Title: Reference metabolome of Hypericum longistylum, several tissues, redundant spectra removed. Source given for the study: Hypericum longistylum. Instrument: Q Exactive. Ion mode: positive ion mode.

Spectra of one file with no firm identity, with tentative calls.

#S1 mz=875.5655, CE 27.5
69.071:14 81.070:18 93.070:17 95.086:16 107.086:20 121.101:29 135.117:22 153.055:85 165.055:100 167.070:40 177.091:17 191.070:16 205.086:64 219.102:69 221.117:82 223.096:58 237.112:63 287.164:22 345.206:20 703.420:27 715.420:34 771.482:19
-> By mass alone: 153.055 C8H9O3+, 135.117 C10H15+, 121.101 C9H13+, 107.086 C8H11+, 95.086 C7H11+, 93.070 C7H9+, 81.070 C6H9+, 69.071 C5H9+.

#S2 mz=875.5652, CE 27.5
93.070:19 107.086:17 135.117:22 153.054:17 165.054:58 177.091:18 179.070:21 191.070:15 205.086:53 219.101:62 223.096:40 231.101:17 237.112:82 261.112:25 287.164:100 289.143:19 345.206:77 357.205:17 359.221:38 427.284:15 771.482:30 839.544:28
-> Mass differences fit 2 H2O to 839.544. By mass alone: 135.117 C10H15+, 107.086 C8H11+, 93.070 C7H9+.

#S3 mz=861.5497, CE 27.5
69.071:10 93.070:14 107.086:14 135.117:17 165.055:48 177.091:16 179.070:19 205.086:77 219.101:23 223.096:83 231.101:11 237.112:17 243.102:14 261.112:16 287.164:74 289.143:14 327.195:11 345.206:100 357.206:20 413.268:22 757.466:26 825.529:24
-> Mass differences fit 2 H2O to 825.529. By mass alone: 135.117 C10H15+, 107.086 C8H11+, 93.070 C7H9+, 69.071 C5H9+.

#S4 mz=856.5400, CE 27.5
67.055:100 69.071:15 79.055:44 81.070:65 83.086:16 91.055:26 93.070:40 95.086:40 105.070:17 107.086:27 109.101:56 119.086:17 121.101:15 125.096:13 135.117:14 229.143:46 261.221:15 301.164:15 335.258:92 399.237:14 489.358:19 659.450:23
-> By mass alone: 135.117 C10H15+, 125.096 C8H13O+, 121.101 C9H13+, 119.086 C9H11+, 109.101 C8H13+, 107.086 C8H11+, 105.070 C8H9+, 95.086 C7H11+, 93.070 C7H9+, 91.055 C7H7+, 83.086 C6H11+, 81.070 C6H9+, 79.055 C6H7+, 69.071 C5H9+, 67.055 C5H7+. Possible markers: 91.055 (benzyl or tropylium). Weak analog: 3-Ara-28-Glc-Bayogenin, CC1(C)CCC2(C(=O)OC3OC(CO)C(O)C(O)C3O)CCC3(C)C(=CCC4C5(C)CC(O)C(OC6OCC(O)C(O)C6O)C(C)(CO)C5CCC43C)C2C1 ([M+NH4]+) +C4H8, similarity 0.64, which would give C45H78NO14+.

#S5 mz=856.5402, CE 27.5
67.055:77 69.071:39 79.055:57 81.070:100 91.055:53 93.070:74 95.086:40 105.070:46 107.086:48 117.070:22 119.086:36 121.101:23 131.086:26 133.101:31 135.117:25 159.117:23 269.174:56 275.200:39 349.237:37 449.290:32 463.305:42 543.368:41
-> By mass alone: 159.117 C12H15+, 135.117 C10H15+, 133.101 C10H13+, 131.086 C10H11+, 121.101 C9H13+, 119.086 C9H11+, 117.070 C9H9+, 107.086 C8H11+, 105.070 C8H9+, 95.086 C7H11+, 93.070 C7H9+, 91.055 C7H7+, 81.070 C6H9+, 79.055 C6H7+, 69.071 C5H9+, 67.055 C5H7+. Possible markers: 91.055 (benzyl or tropylium).

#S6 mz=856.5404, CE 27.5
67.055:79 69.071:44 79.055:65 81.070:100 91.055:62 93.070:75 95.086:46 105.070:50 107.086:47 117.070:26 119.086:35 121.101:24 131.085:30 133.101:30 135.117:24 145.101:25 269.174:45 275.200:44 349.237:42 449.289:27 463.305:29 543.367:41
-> By mass alone: 145.101 C11H13+, 135.117 C10H15+, 133.101 C10H13+, 131.085 C10H11+, 121.101 C9H13+, 119.086 C9H11+, 117.070 C9H9+, 107.086 C8H11+, 105.070 C8H9+, 95.086 C7H11+, 93.070 C7H9+, 91.055 C7H7+, 81.070 C6H9+, 79.055 C6H7+, 69.071 C5H9+, 67.055 C5H7+. Possible markers: 91.055 (benzyl or tropylium).

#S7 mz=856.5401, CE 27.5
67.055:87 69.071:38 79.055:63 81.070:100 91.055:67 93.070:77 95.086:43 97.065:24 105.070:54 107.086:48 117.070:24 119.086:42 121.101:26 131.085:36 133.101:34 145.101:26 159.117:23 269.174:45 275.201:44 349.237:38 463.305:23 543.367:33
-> By mass alone: 159.117 C12H15+, 145.101 C11H13+, 133.101 C10H13+, 131.085 C10H11+, 121.101 C9H13+, 119.086 C9H11+, 117.070 C9H9+, 107.086 C8H11+, 105.070 C8H9+, 97.065 C6H9O+, 95.086 C7H11+, 93.070 C7H9+, 91.055 C7H7+, 81.070 C6H9+, 79.055 C6H7+, 69.071 C5H9+, 67.055 C5H7+. Possible markers: 91.055 (benzyl or tropylium).

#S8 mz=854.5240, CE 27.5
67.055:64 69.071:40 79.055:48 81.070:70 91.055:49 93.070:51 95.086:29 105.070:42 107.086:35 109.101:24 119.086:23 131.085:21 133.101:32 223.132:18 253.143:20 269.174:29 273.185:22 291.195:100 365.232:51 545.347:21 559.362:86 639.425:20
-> By mass alone: 133.101 C10H13+, 131.085 C10H11+, 119.086 C9H11+, 109.101 C8H13+, 107.086 C8H11+, 105.070 C8H9+, 95.086 C7H11+, 93.070 C7H9+, 91.055 C7H7+, 81.070 C6H9+, 79.055 C6H7+, 69.071 C5H9+, 67.055 C5H7+. Possible markers: 91.055 (benzyl or tropylium).

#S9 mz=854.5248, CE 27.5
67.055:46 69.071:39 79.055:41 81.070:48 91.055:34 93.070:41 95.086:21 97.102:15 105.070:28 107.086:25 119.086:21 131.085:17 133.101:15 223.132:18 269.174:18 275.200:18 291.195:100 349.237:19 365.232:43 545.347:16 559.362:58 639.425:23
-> By mass alone: 133.101 C10H13+, 131.085 C10H11+, 119.086 C9H11+, 107.086 C8H11+, 105.070 C8H9+, 97.102 C7H13+, 95.086 C7H11+, 93.070 C7H9+, 91.055 C7H7+, 81.070 C6H9+, 79.055 C6H7+, 69.071 C5H9+, 67.055 C5H7+. Possible markers: 91.055 (benzyl or tropylium).

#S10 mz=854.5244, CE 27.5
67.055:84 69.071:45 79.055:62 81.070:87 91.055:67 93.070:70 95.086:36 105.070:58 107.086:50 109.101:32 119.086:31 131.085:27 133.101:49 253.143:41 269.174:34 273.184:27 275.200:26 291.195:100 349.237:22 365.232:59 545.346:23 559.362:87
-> By mass alone: 133.101 C10H13+, 131.085 C10H11+, 119.086 C9H11+, 109.101 C8H13+, 107.086 C8H11+, 105.070 C8H9+, 95.086 C7H11+, 93.070 C7H9+, 91.055 C7H7+, 81.070 C6H9+, 79.055 C6H7+, 69.071 C5H9+, 67.055 C5H7+. Possible markers: 91.055 (benzyl or tropylium). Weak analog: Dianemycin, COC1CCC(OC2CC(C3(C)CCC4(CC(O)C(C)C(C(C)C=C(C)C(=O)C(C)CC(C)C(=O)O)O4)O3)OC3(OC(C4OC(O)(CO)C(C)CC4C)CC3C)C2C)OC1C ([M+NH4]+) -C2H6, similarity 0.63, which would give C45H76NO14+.

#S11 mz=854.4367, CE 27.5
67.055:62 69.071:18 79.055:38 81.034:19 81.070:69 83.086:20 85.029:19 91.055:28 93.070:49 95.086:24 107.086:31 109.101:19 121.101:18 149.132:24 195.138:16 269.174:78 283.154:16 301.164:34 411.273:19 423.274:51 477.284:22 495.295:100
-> By mass alone: 149.132 C11H17+, 121.101 C9H13+, 109.101 C8H13+, 107.086 C8H11+, 95.086 C7H11+, 93.070 C7H9+, 91.055 C7H7+, 85.029 C4H5O2+, 83.086 C6H11+, 81.070 C6H9+, 81.034 C5H5O+, 79.055 C6H7+, 69.071 C5H9+, 67.055 C5H7+. Possible markers: 91.055 (benzyl or tropylium).

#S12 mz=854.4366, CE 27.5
67.055:24[C5H7+] 79.055:29[C6H7+] 81.034:84[C5H5O+] 81.070:31[C6H9+] 83.050:17[C5H7O+] 83.086:32[C6H11+] 85.029:38[C4H5O2+] 91.055:37[C7H7+] 93.070:21[C7H9+] 95.050:35[C6H7O+] 105.070:27[C8H9+] 119.086:24[C9H11+] 147.117:21[C11H15+] 157.101:20[C12H13+] 175.112:22[C12H15O+] 193.122:62[C12H17O2+] 211.133:87[C12H19O3+] 267.159:47[C15H23O4+] 285.169:89[C15H25O5+] 459.273:39[C27H39O6+] 477.284:40[C27H41O7+] 495.295:100[C27H43O8+]
-> Best ion formula, uncertain: C39H68NO19+. (p = 0.63)

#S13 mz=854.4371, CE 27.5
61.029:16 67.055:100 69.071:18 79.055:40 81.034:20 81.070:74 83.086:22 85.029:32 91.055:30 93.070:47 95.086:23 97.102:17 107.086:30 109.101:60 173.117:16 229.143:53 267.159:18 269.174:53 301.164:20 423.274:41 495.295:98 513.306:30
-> By mass alone: 109.101 C8H13+, 107.086 C8H11+, 97.102 C7H13+, 95.086 C7H11+, 93.070 C7H9+, 91.055 C7H7+, 85.029 C4H5O2+, 83.086 C6H11+, 81.070 C6H9+, 81.034 C5H5O+, 79.055 C6H7+, 69.071 C5H9+, 67.055 C5H7+. Possible markers: 91.055 (benzyl or tropylium).

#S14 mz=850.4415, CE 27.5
67.055:31[C5H7+] 79.055:51[C6H7+] 81.034:41[C5H5O+] 81.070:36[C6H9+] 83.086:17[C6H11+] 91.055:44[C7H7+] 93.070:49[C7H9+] 95.050:25[C6H7O+] 95.086:18[C7H11+] 105.070:33[C8H9+] 119.086:24[C9H11+] 129.070:16[C10H9+] 147.117:34[C11H15+] 171.117:19[C13H15+] 193.122:24[C12H17O2+] 207.138:22[C13H19O2+] 211.133:22[C12H19O3+] 267.159:31[C15H23O4+] 281.174:89[C16H25O4+] 285.169:22[C15H25O5+] 473.289:100[C28H41O6+] 491.300:92[C28H43O7+]
-> Ion C40H68NO18+, likely [M+NH4]+ of C40H64O18; structure open. (p = 0.85)

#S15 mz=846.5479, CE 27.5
60.082:6[C3H10N+] 86.097:32[C5H12N+] 104.107:4[C5H14NO+] 125.000:21[C2H6O4P+] 184.073:100[C5H15NO4P+] 846.548:4[precursor]
-> A weak lead: PC 36:4;O4, C44H80NO12P, [M+H]+. (p = 0.51)
